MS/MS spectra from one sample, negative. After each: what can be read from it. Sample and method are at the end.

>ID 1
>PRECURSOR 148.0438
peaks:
57.979: 4
59.014: 12 "C2H3O2- (C3H7NS lost)"
70.030: 78 "C3H4NO- (C2H6OS lost)"
72.046: 17 "C3H6NO- (C2H4OS lost)"
86.025: 19 "C3H4NO2- (C2H6S lost)"
88.041: 18 "C3H6NO2- (C2H4S lost)"
89.025: 9
100.041: 14 "C4H6NO2- (CH4S lost)"
120.067: 100
130.051: 14
148.043: 9 "precursor"
$$$$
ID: Ion formula C5H10NO2S-; adduct and structure open. Confidence 0.94. Retention 12.7 min. Collision energy 40.

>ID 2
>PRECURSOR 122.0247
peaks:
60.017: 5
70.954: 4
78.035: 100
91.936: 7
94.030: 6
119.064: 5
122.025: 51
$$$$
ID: Precursor loses CO2 to 78.035. Ranked ion formulas (unconfirmed): C6H4NO2- (58% of fragment height). Top candidate: [M-H]- of C6H5NO2. Assuming C6H4NO2-: fragment formulas: 94.030 C5H4NO-, 78.035 C5H4N-. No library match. Retention 12.7 min. Collision energy 40.

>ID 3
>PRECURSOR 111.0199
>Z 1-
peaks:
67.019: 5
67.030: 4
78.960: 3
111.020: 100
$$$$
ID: Ion formula C4H3N2O2-; adduct and structure open. Retention 13.4 min. Collision energy 40.

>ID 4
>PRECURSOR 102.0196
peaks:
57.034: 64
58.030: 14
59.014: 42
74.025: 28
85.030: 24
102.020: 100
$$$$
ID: Ion formula C3H4NO3-; adduct and structure open. Retention 12.6 min. Collision energy 40.

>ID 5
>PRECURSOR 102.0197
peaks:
57.034: 84
58.030: 12 "C2H4NO- (CO2 lost)"
59.014: 54 "C2H3O2- (HNCO lost)"
72.009: 10 "C2H2NO2- (CH2O lost)"
74.025: 47 "C2H4NO2- (CO lost)"
85.030: 21
102.020: 100 "precursor"
$$$$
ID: Ion formula C3H4NO3-; adduct and structure open. Confidence 1.00. Retention 12.8 min. Collision energy 40.

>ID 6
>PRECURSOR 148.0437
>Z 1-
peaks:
52.028: 4
59.014: 6 "C2H3O2- (C3H7NS lost)"
70.030: 73 "C3H4NO- (C2H6OS lost)"
72.046: 17 "C3H6NO- (C2H4OS lost)"
86.025: 12 "C3H4NO2- (C2H6S lost)"
88.041: 17 "C3H6NO2- (C2H4S lost)"
100.040: 12 "C4H6NO2- (CH4S lost)"
120.067: 100
130.051: 7
148.044: 11 "precursor"
$$$$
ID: Ion formula C5H10NO2S-; adduct and structure open. Class: Carboxylic acids and derivatives. Confidence 0.94. Retention 13.3 min. Collision energy 40.

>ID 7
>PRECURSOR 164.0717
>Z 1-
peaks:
72.009: 36 "C2H2NO2- (C7H8 lost)"
91.056: 3
93.081: 4
103.055: 41 "C8H7- (CH3NO2 lost)"
147.045: 100 "C9H7O2- (NH3 lost)"
164.072: 46 "precursor"
$$$$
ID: [M-H]- of C9H11NO2, probably Phenylalanine, NC(Cc1ccccc1)C(=O)O. Confidence 0.74. Retention 12.8 min. Collision energy 40.
Ranked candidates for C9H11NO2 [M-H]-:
- Phenylalanine, NC(Cc1ccccc1)C(=O)O 0.74
- not listed 0.26

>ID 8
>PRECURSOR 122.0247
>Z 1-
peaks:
51.027: 2
78.035: 100 "C5H4N- (CO2 lost)"
79.039: 3
91.938: 5
122.025: 31 "precursor"
$$$$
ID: [M-H]- of C6H5NO2; best candidate, uncertain: nicotinic acid, O=C(O)c1cccnc1. Confidence 0.54. Retention 13.1 min. Collision energy 40.
Ranked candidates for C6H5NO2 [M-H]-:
- nicotinic acid, O=C(O)c1cccnc1 0.54
- not listed 0.46

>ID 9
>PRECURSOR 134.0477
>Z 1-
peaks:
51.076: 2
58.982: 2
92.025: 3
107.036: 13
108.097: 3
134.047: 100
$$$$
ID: Precursor loses HCN to 107.036. Low-mass fragments fit 107.036 C4H3N4-, 92.025 C4H2N3-. No formula scored well. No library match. Retention 12.5 min. Collision energy 40.

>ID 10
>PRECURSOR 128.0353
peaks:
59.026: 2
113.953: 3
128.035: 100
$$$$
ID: Ion formula C5H6NO3-; adduct and structure open. A better scan would help confirm this. Retention 12.5 min. Collision energy 40.

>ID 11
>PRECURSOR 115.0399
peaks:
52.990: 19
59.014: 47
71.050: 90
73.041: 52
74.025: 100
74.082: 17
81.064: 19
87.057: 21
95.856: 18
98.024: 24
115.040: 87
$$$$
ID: Ion C5H7O3-, likely [M-H]- of C5H8O3; structure open. Retention 12.5 min. Collision energy 40.

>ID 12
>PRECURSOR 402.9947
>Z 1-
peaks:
59.014: 35 "C2H3O2-"
78.959: 100 "O3P- metaphosphate"
96.969: 8 "H2O4P- dihydrogen phosphate"
105.963: 2
107.002: 2
110.036: 2
111.020: 35 "C4H3N2O2-"
116.972: 6
126.140: 2
141.017: 37
158.925: 85
192.991: 2
272.957: 16 "C5H7O9P2-"
305.017: 3
$$$$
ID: [M-H]- of C9H14N2O12P2, probably Uridine 5'-diphosphate, O=c1ccn(C2OC(COP(=O)(O)OP(=O)(O)O)C(O)C2O)c(=O)[nH]1. Class: Pyrimidine nucleotides. Confidence 0.87. Retention 13.0 min. Collision energy 40.
Ranked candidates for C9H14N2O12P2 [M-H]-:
- Uridine 5'-diphosphate, O=c1ccn(C2OC(COP(=O)(O)OP(=O)(O)O)C(O)C2O)c(=O)[nH]1 0.87
- not listed 0.13

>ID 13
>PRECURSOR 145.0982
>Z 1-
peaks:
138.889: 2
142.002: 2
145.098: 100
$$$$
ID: Ion formula C6H13N2O2-; adduct and structure open. A better scan would help confirm this. Retention 13.3 min. Collision energy 40.

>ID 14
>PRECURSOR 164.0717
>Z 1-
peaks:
72.009: 37 "C2H2NO2- (C7H8 lost)"
103.055: 35 "C8H7- (CH3NO2 lost)"
147.045: 100 "C9H7O2- (NH3 lost)"
164.072: 30 "precursor"
$$$$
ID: [M-H]- of C9H11NO2, probably Phenylalanine, NC(Cc1ccccc1)C(=O)O. Confidence 0.74. Retention 12.6 min. Collision energy 40.
Ranked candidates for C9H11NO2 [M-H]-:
- Phenylalanine, NC(Cc1ccccc1)C(=O)O 0.74
- not listed 0.26

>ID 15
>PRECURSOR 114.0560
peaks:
66.035: 2 "C4H4N- (CH4O2 lost)"
71.050: 3 "C4H7O- (HNCO lost)"
91.936: 2
114.056: 100 "precursor"
$$$$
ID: Ion C5H8NO2-, likely [M-H]- of C5H9NO2; structure open. Confidence 0.74. Retention 13.0 min. Collision energy 40.

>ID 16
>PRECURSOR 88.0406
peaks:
59.014: 5 "C2H3O2- (CH3N lost)"
71.014: 12 "C3H3O2- (NH3 lost)"
72.993: 2
78.995: 1
83.016: 1
88.041: 100 "precursor"
$$$$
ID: Ion C3H6NO2-, likely [M-H]- of C3H7NO2; structure open. Confidence 0.78. Retention 12.5 min. Collision energy 40.
Ranked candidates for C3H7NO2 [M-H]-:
- Alanine, CC(N)C(=O)O 0.27
- beta-Alanine, NCCC(=O)O 0.07
- not listed 0.66

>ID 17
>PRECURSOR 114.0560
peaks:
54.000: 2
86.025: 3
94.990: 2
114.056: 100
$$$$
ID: Ion C5H8NO2-, likely [M-H]- of C5H9NO2; structure open. Retention 12.8 min. Collision energy 40.

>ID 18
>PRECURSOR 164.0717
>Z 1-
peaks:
72.009: 39 "C2H2NO2- (C7H8 lost)"
89.038: 4
91.056: 6 "C7H7- (C2H3NO2 lost)"
103.055: 41 "C8H7- (CH3NO2 lost)"
147.045: 100 "C9H7O2- (NH3 lost)"
164.072: 40 "precursor"
$$$$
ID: [M-H]- of C9H11NO2, probably Phenylalanine, NC(Cc1ccccc1)C(=O)O. Class: Carboxylic acids and derivatives. Confidence 0.74. Retention 13.0 min. Collision energy 40.
Ranked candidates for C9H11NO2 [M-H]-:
- Phenylalanine, NC(Cc1ccccc1)C(=O)O 0.74
- not listed 0.26

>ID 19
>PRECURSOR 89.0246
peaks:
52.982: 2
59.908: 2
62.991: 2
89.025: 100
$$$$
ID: Ion formula probably C3H5O3-. May be an in-source fragment. Retention 12.6 min. Collision energy 40.

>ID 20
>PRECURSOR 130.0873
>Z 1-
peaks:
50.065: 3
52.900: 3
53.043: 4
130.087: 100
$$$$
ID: Ion formula C6H12NO2-; adduct and structure open. Retention 12.6 min. Collision energy 40.

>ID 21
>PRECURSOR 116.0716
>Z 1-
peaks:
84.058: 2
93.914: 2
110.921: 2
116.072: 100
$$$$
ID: Ion formula C5H10NO2-; adduct and structure open. Retention 13.2 min. Collision energy 40.

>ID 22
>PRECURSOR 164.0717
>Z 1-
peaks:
71.885: 3
72.009: 38 "C2H2NO2- (C7H8 lost)"
89.881: 4
103.055: 37 "C8H7- (CH3NO2 lost)"
115.154: 4
147.045: 100 "C9H7O2- (NH3 lost)"
164.072: 40 "precursor"
$$$$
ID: [M-H]- of C9H11NO2, probably Phenylalanine, NC(Cc1ccccc1)C(=O)O. Confidence 0.73. Retention 13.4 min. Collision energy 40.
Ranked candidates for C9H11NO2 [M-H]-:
- Phenylalanine, NC(Cc1ccccc1)C(=O)O 0.73
- not listed 0.27

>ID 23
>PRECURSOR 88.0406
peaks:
59.014: 3 "C2H3O2- (CH3N lost)"
71.014: 13 "C3H3O2- (NH3 lost)"
88.041: 100 "precursor"
$$$$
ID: [M-H]- of C3H7NO2; a weak lead is Alanine, CC(N)C(=O)O or something close to it. Class: Carboxylic acids and derivatives. Confidence 0.53. Retention 12.9 min. Collision energy 40.
Ranked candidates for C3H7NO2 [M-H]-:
- Alanine, CC(N)C(=O)O 0.41
- beta-Alanine, NCCC(=O)O 0.06
- not listed 0.53

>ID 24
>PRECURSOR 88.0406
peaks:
59.014: 5 "C2H3O2- (CH3N lost)"
70.023: 1
71.014: 12 "C3H3O2- (NH3 lost)"
72.993: 2
75.985: 1
88.041: 100 "precursor"
$$$$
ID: Ion C3H6NO2-, likely [M-H]- of C3H7NO2; structure open. Confidence 0.78. Retention 13.1 min. Collision energy 40.
Ranked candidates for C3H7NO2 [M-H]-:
- Alanine, CC(N)C(=O)O 0.27
- beta-Alanine, NCCC(=O)O 0.07
- not listed 0.66

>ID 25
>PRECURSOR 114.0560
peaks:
70.030: 2 "C3H4NO- (C2H4O lost)"
71.050: 2 "C4H7O- (HNCO lost)"
73.041: 2
96.930: 2
114.056: 100 "precursor"
$$$$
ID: Ion C5H8NO2-, likely [M-H]- of C5H9NO2; structure open. Confidence 0.78. Retention 13.1 min. Collision energy 40.

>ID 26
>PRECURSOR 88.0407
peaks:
54.011: 1
59.014: 4 "C2H3O2- (CH3N lost)"
71.014: 14 "C3H3O2- (NH3 lost)"
88.041: 100 "precursor"
$$$$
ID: Ion formula probably C3H6NO2-. Confidence 0.78. Retention 13.3 min. Collision energy 40.

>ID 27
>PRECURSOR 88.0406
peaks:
59.042: 2
71.014: 10 "C3H3O2- (NH3 lost)"
88.041: 100 "precursor"
$$$$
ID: [M-H]- of C3H7NO2, probably Alanine, CC(N)C(=O)O. Class: Carboxylic acids and derivatives. A better scan would help confirm this. Confidence 0.77. Retention 12.7 min. Collision energy 40.
Ranked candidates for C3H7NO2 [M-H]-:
- Alanine, CC(N)C(=O)O 0.77
- beta-Alanine, NCCC(=O)O 0.05
- not listed 0.18

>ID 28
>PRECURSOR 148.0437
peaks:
59.014: 6 "C2H3O2- (C3H7NS lost)"
70.030: 87 "C3H4NO- (C2H6OS lost)"
72.046: 22 "C3H6NO- (C2H4OS lost)"
86.025: 16 "C3H4NO2- (C2H6S lost)"
88.041: 13 "C3H6NO2- (C2H4S lost)"
100.040: 18 "C4H6NO2- (CH4S lost)"
120.067: 100
130.051: 13
137.115: 4
148.044: 8 "precursor"
$$$$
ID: Ion formula C5H10NO2S-; adduct and structure open. Class: Carboxylic acids and derivatives. Confidence 0.94. Retention 12.5 min. Collision energy 40.

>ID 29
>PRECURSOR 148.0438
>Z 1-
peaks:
59.014: 7 "C2H3O2- (C3H7NS lost)"
70.030: 77 "C3H4NO- (C2H6OS lost)"
70.074: 5
72.046: 21 "C3H6NO- (C2H4OS lost)"
86.025: 8 "C3H4NO2- (C2H6S lost)"
88.041: 21 "C3H6NO2- (C2H4S lost)"
100.040: 15 "C4H6NO2- (CH4S lost)"
120.067: 100
130.051: 15
148.044: 12 "precursor"
$$$$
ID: Ion formula C5H10NO2S-; adduct and structure open. Confidence 0.94. Retention 12.9 min. Collision energy 40.

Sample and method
Source: Mus musculus
MS platform: Thermo Q Exactive Orbitrap
Study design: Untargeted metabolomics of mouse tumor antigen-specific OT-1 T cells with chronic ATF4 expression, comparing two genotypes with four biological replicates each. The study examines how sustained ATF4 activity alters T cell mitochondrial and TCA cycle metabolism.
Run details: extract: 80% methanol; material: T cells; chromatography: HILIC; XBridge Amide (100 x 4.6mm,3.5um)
